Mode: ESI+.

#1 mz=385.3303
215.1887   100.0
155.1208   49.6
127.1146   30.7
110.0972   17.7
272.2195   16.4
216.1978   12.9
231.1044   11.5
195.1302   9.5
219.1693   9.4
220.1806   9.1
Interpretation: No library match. No confident formula. Low-mass fragments fit 110.0972 C7H12N+. It comes off at 2.7 min.

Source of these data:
Instrument: maXis
Study design: Deconstruction of a lab-maintained Atta texana fungus garden into maple leaves, garden layers (top to bottom) and trash sections to map molecular changes as plant substrate is predigested. Extracts were profiled by LC-MS/MS.
Run type: blank
Method: maXis Q-TOF, C18, positive ESI
Study: 3DAtta texana fungus garden
